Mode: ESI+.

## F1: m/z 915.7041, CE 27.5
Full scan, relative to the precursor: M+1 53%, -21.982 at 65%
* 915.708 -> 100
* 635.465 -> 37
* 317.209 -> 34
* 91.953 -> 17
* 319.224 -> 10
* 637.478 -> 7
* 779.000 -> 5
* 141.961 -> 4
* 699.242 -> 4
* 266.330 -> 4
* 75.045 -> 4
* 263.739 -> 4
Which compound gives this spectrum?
Ion formula probably C57H96NaO7+. Elutes at 17.0 min.
Fragment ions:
- 75.045: C3H7O2+
- 317.209: C18H30NaO3+
- 319.224: C18H32NaO3+
- 637.478: C39H66NaO5+
- 915.708: C57H96NaO7+ precursor

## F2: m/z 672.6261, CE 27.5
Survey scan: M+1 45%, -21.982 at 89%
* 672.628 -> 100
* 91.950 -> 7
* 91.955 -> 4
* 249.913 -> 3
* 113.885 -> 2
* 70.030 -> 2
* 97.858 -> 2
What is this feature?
Ion formula C42H83NNaO3+; adduct and structure open. This ion alone may not settle the call. Elutes at 17.0 min.

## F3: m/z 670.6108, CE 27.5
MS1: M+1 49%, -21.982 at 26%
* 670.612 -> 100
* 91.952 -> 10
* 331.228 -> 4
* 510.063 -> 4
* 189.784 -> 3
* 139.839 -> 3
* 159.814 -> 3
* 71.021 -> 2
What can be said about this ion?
Likely inorganic or metal-containing ion. Confidence 0.65. Elutes at 17.0 min.

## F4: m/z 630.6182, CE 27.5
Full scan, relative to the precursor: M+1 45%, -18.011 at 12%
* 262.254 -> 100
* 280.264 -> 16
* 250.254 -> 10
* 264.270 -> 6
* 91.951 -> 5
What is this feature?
A weak lead: Cer 42:2;O2, C42H81NO3, [M+H-H2O]+. Confidence 0.64. Elutes at 17.0 min.
Fragment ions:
- 250.254: C17H32N+
- 262.254: C18H32N+
- 264.270: C18H34N+
- 280.264: C18H34NO+

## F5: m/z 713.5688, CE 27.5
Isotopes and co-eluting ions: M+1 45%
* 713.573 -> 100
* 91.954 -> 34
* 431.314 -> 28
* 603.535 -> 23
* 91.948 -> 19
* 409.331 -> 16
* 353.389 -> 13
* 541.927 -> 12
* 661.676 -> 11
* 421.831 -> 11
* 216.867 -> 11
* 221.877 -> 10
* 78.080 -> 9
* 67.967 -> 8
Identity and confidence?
Ion formula C43H78NaO6+; adduct and structure open. This ion alone may not settle the call. Elutes at 17.0 min.

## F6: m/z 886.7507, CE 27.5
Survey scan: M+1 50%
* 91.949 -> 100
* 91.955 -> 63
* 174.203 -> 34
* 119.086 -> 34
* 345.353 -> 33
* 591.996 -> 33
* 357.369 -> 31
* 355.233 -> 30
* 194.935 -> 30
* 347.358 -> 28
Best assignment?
Ion formula probably C55H100NO7+. This ion alone may not settle the call. Much of the strong signal is not assigned to this ion. Elutes at 17.0 min.

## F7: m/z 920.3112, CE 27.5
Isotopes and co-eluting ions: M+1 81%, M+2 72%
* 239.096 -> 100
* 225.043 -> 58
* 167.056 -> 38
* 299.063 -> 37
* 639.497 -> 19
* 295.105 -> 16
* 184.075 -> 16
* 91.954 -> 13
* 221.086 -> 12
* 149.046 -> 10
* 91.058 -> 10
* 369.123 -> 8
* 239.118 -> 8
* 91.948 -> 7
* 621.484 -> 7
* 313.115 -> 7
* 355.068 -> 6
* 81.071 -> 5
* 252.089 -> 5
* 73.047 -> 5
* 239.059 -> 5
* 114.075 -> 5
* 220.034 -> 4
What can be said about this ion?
Likely siloxane background ion. Confidence 0.95. Elutes at 17.1 min.

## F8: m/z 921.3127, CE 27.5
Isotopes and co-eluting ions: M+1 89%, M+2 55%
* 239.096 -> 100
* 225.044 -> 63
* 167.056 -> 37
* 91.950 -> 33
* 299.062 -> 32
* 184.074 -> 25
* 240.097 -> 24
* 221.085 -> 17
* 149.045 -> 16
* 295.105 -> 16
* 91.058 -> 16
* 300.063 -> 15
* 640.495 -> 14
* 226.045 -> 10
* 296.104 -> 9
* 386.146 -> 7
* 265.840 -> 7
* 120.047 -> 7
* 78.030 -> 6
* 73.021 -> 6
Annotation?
Likely siloxane background ion. Confidence 0.95. Elutes at 17.1 min.

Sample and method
Sample origin: Mus musculus
Acquired on: Thermo Q Exactive Orbitrap
Study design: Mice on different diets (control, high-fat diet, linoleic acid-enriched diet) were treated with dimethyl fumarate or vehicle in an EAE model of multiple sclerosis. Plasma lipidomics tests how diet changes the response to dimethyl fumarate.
Treatment: dimethyl fumarate
Material: blood plasma
Medium: control diet
This injection: sample source: Plasma; diet: ctrl
Dataset: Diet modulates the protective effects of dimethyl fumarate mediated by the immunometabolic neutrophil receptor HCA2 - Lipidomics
